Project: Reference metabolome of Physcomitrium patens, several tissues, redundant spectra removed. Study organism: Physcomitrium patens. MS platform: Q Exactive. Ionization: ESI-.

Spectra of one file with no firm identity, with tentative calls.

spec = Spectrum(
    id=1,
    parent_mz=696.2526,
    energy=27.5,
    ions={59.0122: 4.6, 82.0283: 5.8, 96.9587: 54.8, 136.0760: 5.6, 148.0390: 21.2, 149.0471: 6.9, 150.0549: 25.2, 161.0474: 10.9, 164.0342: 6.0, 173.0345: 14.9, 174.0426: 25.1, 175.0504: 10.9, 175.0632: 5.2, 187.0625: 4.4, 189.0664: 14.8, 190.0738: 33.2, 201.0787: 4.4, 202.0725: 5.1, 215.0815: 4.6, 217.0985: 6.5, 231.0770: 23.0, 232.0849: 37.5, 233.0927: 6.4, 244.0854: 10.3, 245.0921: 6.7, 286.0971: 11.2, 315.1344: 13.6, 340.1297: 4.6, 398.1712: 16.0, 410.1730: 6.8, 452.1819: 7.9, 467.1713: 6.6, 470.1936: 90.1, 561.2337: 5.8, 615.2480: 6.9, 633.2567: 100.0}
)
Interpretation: Fragments with one fitting formula: 174.0426 C7H4N5O-, 149.0471 C6H5N4O-.

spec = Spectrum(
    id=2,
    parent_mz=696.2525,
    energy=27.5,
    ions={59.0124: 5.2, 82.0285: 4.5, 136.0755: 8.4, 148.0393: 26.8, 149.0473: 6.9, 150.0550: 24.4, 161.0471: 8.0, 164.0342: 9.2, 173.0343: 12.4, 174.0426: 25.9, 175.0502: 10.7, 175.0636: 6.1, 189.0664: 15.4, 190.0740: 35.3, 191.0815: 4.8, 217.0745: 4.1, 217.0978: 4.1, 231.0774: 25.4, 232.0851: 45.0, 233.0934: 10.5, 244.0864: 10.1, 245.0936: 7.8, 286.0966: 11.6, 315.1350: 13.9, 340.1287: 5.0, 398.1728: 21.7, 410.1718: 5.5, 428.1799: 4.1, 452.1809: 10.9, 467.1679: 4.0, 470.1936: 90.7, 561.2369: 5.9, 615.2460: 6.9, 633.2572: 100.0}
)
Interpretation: Fragments with one fitting formula: 174.0426 C7H4N5O-, 149.0473 C6H5N4O-.

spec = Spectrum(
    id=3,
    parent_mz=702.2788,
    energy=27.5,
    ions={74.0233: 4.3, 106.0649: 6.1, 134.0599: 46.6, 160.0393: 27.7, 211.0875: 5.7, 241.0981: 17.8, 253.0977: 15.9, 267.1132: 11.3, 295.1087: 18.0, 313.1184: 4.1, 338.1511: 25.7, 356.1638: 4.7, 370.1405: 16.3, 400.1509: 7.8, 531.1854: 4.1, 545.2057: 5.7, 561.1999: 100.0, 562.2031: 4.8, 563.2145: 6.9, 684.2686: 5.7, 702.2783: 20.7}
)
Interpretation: No annotation.

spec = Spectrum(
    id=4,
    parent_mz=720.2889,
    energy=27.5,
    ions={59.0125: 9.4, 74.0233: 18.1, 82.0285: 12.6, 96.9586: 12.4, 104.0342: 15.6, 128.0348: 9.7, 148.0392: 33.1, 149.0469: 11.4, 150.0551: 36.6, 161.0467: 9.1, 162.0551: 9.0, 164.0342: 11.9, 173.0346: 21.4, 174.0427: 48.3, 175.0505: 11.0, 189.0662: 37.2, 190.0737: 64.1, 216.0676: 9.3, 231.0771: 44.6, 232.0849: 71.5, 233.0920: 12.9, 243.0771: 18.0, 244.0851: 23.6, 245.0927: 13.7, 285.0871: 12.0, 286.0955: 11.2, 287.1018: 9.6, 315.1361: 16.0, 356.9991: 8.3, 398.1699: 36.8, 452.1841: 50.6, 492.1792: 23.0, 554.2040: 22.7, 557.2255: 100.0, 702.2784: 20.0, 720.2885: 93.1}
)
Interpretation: Precursor loses H2O to 702.2784. Fragments with one fitting formula: 174.0427 C7H4N5O-, 161.0467 C7H5N4O-, 149.0469 C6H5N4O-. Ranked ion formulas (unconfirmed): C36H42N5O11- 0.16.

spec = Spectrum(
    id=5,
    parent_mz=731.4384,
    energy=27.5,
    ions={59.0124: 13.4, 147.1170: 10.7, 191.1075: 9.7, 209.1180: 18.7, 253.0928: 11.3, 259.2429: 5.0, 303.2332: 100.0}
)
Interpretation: Tentative composition C41H63O11-.
Fragment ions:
191.1075 = C12H15O2-
209.1180 = C12H17O3-
253.0928 = C9H17O8-
259.2429 = C19H31-
303.2332 = C20H31O2-

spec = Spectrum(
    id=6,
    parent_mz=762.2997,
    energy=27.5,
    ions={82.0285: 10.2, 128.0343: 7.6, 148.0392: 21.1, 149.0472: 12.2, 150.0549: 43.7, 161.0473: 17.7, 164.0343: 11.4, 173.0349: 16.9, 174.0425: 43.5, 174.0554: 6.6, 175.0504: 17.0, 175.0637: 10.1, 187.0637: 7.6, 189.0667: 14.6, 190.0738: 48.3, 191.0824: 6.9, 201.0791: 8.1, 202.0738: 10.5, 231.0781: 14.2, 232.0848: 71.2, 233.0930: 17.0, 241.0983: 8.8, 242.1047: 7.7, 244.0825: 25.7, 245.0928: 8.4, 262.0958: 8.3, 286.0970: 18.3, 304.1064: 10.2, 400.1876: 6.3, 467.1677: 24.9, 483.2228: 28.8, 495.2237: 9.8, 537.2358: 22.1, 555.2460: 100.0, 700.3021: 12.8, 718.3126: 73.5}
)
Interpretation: Precursor loses CO2 to 718.3126. Fragments with one fitting formula: 174.0425 C7H4N5O-, 149.0472 C6H5N4O-.

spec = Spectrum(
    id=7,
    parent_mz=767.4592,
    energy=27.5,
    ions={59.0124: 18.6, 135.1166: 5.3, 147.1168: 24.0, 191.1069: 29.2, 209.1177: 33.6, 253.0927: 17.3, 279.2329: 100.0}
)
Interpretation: Tentative composition C41H67O13-.
Fragment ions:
253.0927 = C9H17O8-
279.2329 = C18H31O2-

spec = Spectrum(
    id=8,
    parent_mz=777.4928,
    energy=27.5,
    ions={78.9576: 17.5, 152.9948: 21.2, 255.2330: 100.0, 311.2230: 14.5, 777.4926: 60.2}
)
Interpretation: Tentative composition C40H74O12P-.
Fragment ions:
255.2330 = C16H31O2-
311.2230 = C18H31O4-
777.4926 = precursor

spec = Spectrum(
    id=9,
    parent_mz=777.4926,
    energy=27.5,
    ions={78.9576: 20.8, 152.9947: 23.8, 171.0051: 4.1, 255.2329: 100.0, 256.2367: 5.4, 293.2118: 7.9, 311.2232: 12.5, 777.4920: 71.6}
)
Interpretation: Tentative composition C40H74O12P-.
Fragment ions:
255.2329 = C16H31O2-
311.2232 = C18H31O4-
777.4920 = precursor

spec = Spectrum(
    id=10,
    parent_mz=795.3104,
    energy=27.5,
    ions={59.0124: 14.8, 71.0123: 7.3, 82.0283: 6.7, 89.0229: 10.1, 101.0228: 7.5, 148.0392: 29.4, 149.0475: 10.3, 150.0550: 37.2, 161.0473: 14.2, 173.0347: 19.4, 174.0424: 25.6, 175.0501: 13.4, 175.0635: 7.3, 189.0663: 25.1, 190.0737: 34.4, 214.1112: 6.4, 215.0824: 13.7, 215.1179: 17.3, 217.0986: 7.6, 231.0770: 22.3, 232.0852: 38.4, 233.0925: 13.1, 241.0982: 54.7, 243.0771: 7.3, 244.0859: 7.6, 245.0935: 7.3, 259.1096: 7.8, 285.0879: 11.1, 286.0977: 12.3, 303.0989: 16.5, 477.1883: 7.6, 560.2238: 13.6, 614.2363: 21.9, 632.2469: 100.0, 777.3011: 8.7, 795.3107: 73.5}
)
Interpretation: Fragments with one fitting formula: 174.0424 C7H4N5O-, 149.0475 C6H5N4O-.

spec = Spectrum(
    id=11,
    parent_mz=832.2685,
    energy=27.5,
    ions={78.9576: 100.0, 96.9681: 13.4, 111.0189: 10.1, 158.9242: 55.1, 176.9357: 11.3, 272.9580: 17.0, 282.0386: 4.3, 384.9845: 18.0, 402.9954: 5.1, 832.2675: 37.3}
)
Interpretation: Ion C31H52N3O19P2-, likely [M-H]- of C31H53N3O19P2; structure open.

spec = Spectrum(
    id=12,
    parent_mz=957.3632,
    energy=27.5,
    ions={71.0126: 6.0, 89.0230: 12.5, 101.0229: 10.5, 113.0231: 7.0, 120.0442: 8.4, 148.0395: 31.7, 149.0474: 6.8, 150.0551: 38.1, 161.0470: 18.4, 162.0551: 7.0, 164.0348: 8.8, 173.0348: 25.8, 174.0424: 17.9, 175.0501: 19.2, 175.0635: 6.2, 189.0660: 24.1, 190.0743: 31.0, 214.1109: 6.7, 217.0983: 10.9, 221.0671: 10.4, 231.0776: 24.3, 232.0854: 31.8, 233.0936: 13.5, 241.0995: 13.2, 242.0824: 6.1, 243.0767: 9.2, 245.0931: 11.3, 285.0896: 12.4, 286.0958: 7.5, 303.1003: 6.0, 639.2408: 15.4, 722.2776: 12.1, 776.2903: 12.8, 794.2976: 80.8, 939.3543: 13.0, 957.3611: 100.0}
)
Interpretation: Precursor loses H2O to 939.3543. Fragments with one fitting formula: 174.0424 C7H4N5O-, 149.0474 C6H5N4O-.
